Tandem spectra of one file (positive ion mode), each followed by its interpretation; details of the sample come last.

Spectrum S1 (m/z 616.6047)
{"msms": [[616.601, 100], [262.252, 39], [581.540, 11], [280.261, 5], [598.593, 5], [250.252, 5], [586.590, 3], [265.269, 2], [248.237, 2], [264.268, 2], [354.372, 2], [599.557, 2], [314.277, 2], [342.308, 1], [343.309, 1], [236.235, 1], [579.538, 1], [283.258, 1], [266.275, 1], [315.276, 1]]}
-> Probably Cer 41:2;O2, C41H79NO3, as [M+H-H2O]+. Confidence 0.82. Retention 8.4 min.
Peak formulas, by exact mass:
- 616.601 precursor
- 598.593 C41H76NO+ (loss of H2O)
- 586.590 C40H76NO+ (loss of CH2O)
- 354.372 C23H48NO+
- 280.261 C18H34NO+
- 264.268 C18H34N+
- 262.252 C18H32N+
- 250.252 C17H32N+
- 248.237 C17H30N+

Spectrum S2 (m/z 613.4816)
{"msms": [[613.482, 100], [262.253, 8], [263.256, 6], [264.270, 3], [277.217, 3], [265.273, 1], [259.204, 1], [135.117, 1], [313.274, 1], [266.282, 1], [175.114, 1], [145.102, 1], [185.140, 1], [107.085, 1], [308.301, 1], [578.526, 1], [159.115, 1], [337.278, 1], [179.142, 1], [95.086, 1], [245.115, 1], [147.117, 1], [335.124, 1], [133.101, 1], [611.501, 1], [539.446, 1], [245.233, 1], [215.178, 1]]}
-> Fragments with one fitting formula: 147.117 C11H15+, 135.117 C10H15+, 133.101 C10H13+, 107.085 C8H11+, 95.086 C7H11+. Retention 8.6 min.

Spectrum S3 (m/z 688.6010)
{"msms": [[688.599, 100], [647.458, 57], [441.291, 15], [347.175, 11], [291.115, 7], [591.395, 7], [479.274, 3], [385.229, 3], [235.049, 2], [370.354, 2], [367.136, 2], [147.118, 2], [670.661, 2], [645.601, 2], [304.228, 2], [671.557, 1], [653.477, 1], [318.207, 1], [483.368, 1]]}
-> The ion is C42H83KNO3+. This ion alone may not settle the call. Retention 9.0 min.

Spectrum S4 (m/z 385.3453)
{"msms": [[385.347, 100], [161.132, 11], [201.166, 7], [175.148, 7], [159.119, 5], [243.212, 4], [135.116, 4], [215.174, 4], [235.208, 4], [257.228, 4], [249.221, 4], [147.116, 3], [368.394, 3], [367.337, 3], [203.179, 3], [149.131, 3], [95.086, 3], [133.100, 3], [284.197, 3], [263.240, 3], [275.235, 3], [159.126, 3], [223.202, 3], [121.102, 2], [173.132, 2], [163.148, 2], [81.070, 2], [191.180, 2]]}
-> Ion formula probably C27H45O+. Confidence 0.56. Retention 8.9 min.
Peak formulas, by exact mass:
- 385.347 precursor
- 367.337 C27H43+ (loss of H2O)
- 275.235 C19H31O+
- 249.221 C17H29O+
- 243.212 C18H27+
- 203.179 C15H23+
- 191.180 C14H23+
- 175.148 C13H19+
- 173.132 C13H17+
- 163.148 C12H19+
- 161.132 C12H17+
- 147.116 C11H15+
- 135.116 C10H15+
- 133.100 C10H13+
- 95.086 C7H11+
- 81.070 C6H9+

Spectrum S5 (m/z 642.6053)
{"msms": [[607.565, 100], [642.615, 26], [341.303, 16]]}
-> Ion formula probably C39H80NO5+. Retention 8.9 min.
Peak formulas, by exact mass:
- 607.565 C39H75O4+ (loss of H2O + NH3)
- 341.303 C21H41O3+

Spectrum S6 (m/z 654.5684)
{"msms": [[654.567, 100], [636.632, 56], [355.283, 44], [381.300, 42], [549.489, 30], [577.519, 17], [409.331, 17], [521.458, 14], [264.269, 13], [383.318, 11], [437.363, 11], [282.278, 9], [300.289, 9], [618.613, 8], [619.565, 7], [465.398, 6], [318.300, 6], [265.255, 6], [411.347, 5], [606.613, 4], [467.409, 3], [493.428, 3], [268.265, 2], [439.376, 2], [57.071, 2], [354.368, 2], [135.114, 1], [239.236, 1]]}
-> Ion formula probably C39H76NO6+. Likely class: Glycerolipids. Confidence 0.83. Retention 8.4 min.
Peak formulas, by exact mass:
- 654.567 precursor
- 577.519 C37H69O4+ (loss of C2H7NO2)
- 521.458 C33H61O4+
- 467.409 C29H55O4+
- 437.363 C27H49O4+
- 411.347 C25H47O4+
- 409.331 C25H45O4+
- 381.300 C23H41O4+
- 355.283 C21H39O4+
- 318.300 C18H40NO3+
- 300.289 C18H38NO2+
- 282.278 C18H36NO+
- 264.269 C18H34N+

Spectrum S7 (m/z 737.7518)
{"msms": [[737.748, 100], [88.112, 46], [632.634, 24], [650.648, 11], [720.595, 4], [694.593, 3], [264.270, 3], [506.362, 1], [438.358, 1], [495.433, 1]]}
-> Ranked ion formulas (unconfirmed): C47H97N2O3+ (42% of fragment height). Fragments with one fitting formula: 88.112 C5H14N+. Retention 8.9 min.

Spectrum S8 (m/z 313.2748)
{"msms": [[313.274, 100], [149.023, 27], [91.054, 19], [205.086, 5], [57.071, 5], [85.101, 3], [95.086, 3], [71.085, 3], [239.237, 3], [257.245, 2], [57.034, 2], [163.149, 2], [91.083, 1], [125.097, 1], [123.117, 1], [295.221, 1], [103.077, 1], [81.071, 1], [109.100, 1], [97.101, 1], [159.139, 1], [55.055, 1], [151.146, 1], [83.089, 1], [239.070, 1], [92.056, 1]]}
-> The ion is C19H37O3+. Retention 8.4 min.

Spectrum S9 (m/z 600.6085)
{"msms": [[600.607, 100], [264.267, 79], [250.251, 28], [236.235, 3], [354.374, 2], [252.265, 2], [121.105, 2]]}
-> Tentatively the lipid Cer 41:1;O2 (C41H81NO3, [M+H-2H2O]+). This ion alone may not settle the call. Confidence 0.55. Retention 8.7 min.
Peak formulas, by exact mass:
- 600.607 precursor
- 264.267 C18H34N+
- 250.251 C17H32N+
- 236.235 C16H30N+

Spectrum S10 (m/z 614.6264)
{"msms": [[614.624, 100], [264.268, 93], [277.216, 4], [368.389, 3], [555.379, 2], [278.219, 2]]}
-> Ion formula probably C42H80NO+. Confidence 0.68. Retention 9.0 min.
Peak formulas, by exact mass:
- 614.624 precursor
- 264.268 C18H34N+

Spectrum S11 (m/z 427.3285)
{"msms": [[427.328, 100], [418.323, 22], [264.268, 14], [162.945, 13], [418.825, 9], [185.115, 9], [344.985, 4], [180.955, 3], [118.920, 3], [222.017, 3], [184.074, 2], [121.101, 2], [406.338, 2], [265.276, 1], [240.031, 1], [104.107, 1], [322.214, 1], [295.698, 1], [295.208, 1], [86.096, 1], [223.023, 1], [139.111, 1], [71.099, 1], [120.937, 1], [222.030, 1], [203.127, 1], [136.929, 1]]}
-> Fragments with one fitting formula: 121.101 C9H13+, 104.107 C5H14NO+. Retention 8.4 min.

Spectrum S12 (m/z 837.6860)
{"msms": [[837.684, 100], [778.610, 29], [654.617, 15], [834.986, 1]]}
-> Probably SM 42:1;O2, C47H95N2O6P, as [M+Na]+. Confidence 0.84. Retention 8.5 min.
Peak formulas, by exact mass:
- 837.684 precursor
- 778.610 C44H86NNaO6P+ (loss of C3H9N)

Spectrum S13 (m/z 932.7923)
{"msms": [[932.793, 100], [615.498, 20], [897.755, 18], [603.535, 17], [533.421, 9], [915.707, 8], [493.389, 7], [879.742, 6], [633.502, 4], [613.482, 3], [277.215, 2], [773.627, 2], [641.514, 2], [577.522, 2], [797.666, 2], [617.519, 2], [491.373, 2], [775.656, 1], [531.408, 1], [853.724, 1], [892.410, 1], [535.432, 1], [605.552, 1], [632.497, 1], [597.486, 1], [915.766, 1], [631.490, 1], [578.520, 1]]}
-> Ion formula probably C57H106NO8+. Retention 8.9 min.
Peak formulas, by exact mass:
- 932.793 precursor
- 915.766 C57H103O8+ (loss of NH3)
- 897.755 C57H101O7+ (loss of H2O + NH3)
- 879.742 C57H99O6+ (loss of 2 H2O + NH3)
- 853.724 C55H97O6+ (loss of C2H9NO2)
- 773.627 C48H85O7+
- 631.490 C39H67O6+
- 615.498 C39H67O5+
- 605.552 C39H73O4+
- 603.535 C39H71O4+
- 535.432 C33H59O5+
- 533.421 C33H57O5+
- 493.389 C30H53O5+
- 491.373 C30H51O5+
- 277.215 C18H29O2+

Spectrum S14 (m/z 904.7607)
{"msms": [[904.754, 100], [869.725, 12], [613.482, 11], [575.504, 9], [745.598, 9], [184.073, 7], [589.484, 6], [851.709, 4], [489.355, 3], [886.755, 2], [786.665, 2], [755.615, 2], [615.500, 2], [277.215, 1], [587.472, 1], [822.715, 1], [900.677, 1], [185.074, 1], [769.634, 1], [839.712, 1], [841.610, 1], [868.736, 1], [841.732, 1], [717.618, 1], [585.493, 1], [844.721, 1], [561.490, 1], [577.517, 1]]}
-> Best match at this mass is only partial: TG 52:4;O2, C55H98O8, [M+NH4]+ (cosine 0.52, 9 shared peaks). Retention 8.5 min.

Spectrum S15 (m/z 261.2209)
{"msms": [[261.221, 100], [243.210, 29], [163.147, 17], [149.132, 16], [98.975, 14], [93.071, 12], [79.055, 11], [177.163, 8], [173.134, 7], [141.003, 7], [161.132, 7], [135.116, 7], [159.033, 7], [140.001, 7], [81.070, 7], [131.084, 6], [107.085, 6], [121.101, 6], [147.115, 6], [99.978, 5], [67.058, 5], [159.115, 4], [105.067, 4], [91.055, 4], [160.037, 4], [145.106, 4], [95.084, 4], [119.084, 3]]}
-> Tentatively the lipid FA 18:3 (C18H30O2, [M+H-H2O]+). Confidence 0.58. Retention 9.1 min.
Peak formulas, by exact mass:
- 261.221 precursor
- 243.210 C18H27+ (loss of H2O)
- 177.163 C13H21+ (loss of C5H8O)
- 163.147 C12H19+ (loss of C6H10O)
- 161.132 C12H17+
- 149.132 C11H17+
- 135.116 C10H15+
- 121.101 C9H13+
- 119.084 C9H11+
- 107.085 C8H11+
- 95.084 C7H11+
- 91.055 C7H7+
- 81.070 C6H9+
- 79.055 C6H7+

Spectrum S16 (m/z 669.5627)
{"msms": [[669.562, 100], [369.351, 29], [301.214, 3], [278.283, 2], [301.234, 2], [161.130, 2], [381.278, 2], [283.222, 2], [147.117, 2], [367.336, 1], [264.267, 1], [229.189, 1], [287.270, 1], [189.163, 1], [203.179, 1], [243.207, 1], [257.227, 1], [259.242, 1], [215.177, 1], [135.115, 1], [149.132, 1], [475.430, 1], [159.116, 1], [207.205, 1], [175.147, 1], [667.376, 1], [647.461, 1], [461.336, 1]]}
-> C47H73O2+; most likely C47H72O2 as [M+H]+. No structure assigned. Confidence 0.76. Retention 9.0 min.
Peak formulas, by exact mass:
- 669.562 precursor
- 381.278 C26H37O2+
- 369.351 C27H45+
- 367.336 C27H43+
- 301.214 C20H29O2+
- 147.117 C11H15+
Structure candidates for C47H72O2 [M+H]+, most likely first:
- 22% CC(C=CC1=C(C)CCCC1(C)C)=CC=CC(C)=CC(=O)OC1CCC2(C)C(=CCC3C2CCC2(C)C(C(C)CCCC(C)C)CCC32)C1
- 11% CC(C=CC1=C(C)CCCC1(C)C)=CC=CC(C)=CC(=O)OC1CCC2(C)C(=CCC3C4CC(C(C)CCCC(C)C)CC4(C)CCC32)C1
- 67% none of these

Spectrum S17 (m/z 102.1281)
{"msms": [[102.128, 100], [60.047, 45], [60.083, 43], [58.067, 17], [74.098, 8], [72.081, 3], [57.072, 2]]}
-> Ion formula probably C6H16N+. Retention 8.8 min.

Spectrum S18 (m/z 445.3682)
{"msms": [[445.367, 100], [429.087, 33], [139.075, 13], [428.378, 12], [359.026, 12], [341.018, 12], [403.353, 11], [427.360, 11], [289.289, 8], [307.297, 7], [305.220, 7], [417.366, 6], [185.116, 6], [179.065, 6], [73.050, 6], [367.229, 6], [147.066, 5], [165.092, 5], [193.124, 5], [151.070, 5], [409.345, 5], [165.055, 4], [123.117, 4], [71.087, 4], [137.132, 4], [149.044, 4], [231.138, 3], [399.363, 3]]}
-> Ion formula probably C29H49O3+. Retention 8.9 min.

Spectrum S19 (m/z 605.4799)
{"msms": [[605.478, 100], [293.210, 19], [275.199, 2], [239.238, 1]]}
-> Ion formula probably C37H65O6+. Confidence 0.75. Retention 9.0 min.
Peak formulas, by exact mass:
- 605.478 precursor
- 293.210 C18H29O3+
- 275.199 C18H27O2+

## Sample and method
Sample metadata: run type: pooled QC
Project: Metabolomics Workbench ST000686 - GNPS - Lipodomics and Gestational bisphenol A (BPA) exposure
